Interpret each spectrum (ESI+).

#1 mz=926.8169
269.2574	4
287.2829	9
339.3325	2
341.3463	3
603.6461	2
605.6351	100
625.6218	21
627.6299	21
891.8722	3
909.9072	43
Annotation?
Ion formula probably C59H108NO6+. This scan alone may not settle the call. Elutes at 28.2 min.

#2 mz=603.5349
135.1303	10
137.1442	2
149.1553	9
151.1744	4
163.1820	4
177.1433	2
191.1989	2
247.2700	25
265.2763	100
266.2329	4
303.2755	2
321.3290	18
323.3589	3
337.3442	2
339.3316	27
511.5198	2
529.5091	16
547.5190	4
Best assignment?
Ion formula probably C39H71O4+. This scan alone may not settle the call. Much of the strong signal is not assigned to this ion. Elutes at 28.2 min.

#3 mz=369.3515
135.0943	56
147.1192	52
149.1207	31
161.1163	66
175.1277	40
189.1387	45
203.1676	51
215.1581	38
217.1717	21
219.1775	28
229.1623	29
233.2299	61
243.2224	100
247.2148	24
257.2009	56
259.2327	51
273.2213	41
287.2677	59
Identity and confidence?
Ion formula C27H45+; adduct and structure open. This scan alone may not settle the call. Much of the strong signal is not assigned to this ion. Elutes at 28.2 min.

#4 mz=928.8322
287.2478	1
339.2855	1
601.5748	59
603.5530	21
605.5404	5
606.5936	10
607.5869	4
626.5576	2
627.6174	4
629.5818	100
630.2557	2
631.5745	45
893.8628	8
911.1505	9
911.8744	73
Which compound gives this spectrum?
Ion formula probably C59H110NO6+. This scan alone may not settle the call. Elutes at 28.2 min.

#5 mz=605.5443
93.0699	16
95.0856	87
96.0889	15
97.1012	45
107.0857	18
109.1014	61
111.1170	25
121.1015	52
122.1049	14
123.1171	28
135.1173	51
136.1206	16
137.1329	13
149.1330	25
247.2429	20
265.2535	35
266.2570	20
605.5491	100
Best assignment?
Low-mass fragments fit 149.1330 C11H17+, 137.1329 C10H17+, 135.1173 C10H15+, 123.1171 C9H15+, 121.1015 C9H13+, 111.1170 C8H15+, 109.1014 C8H13+, 107.0857 C8H11+, 97.1012 C7H13+, 95.0856 C7H11+, 93.0699 C7H9+. No confident formula. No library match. Elutes at 28.3 min.

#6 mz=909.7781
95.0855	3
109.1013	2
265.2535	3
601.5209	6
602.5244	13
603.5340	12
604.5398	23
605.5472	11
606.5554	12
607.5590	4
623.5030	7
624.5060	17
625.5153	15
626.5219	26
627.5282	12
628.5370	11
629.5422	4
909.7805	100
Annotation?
Ion formula probably C57H104NaO6+. What was isolated is the M+2 isotope of that ion. Elutes at 28.3 min.

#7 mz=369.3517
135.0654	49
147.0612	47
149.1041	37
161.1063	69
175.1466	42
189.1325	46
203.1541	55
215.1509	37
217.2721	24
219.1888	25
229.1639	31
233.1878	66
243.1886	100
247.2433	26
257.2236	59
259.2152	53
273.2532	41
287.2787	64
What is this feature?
Ion formula probably C27H45+. This scan alone may not settle the call. Much of the strong signal is not assigned to this ion. Elutes at 28.4 min.

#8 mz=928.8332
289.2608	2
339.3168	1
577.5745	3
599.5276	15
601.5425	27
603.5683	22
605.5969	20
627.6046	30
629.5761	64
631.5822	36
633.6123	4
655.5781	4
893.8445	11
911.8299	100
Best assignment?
Ion formula probably C59H110NO6+. Elutes at 28.4 min.
Peak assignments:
911.8299 = C59H109NO5+•
629.5761 = C41H75NO3+•
601.5425 = C36H73O6+

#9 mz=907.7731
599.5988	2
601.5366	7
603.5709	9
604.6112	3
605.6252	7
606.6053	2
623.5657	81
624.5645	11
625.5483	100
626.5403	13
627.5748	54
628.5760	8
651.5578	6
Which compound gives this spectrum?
Ion formula C57H104NaO6+; adduct and structure open. This scan alone may not settle the call. Elutes at 28.4 min.

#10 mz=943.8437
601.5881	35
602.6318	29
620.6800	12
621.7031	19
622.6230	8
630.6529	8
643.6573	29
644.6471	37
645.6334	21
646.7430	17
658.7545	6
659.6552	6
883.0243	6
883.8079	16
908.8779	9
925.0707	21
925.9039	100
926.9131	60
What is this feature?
Ion formula C59H111N2O6+; adduct and structure open. Another ion of the same compound would help confirm this. Elutes at 28.4 min.

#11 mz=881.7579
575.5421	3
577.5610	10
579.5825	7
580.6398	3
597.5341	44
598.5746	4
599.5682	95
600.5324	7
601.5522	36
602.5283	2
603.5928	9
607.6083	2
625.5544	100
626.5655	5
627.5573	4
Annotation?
Ion formula C55H102NaO6+; adduct and structure open. This scan alone may not settle the call. Elutes at 28.4 min.

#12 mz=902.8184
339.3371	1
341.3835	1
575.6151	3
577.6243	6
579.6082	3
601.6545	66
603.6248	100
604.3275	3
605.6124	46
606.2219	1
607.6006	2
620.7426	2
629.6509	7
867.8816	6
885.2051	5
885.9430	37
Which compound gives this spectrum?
Ion formula C57H108NO6+; adduct and structure open. Elutes at 28.4 min.

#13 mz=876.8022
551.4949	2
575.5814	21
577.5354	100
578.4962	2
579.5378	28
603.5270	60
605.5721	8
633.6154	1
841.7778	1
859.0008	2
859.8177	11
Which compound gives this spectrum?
Ion formula C55H106NO6+; adduct and structure open. Elutes at 28.4 min.

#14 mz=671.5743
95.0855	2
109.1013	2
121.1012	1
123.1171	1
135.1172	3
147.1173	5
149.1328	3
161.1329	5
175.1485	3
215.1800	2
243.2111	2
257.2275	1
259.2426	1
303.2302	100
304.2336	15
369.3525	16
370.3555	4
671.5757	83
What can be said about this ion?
A weak lead: CE 18:2, C45H76O2, [M+Na]+. Elutes at 28.5 min.
Peak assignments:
671.5757 = precursor
369.3525 = C27H45+
303.2302 = C18H32NaO2+
161.1329 = C12H17+
147.1173 = C11H15+

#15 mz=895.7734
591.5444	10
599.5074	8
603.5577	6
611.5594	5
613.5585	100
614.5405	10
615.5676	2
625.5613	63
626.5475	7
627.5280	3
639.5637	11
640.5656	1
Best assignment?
C56H104NaO6+; most likely C56H104O6 as [M+Na]+. No structure assigned. Class: Glycerolipids. This scan alone may not settle the call. Elutes at 28.5 min.
Peak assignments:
613.5585 = C41H73O3+
611.5594 = C38H75O5+
603.5577 = C36H75O6+

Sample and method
Source: Homo sapiens
Mass spectrometer: LTQ Velos ETD
Sample: material: blood plasma; clinical group: reference population, no known metabolic disease; method: LC-MS/MS lipidomics positive mode
Project: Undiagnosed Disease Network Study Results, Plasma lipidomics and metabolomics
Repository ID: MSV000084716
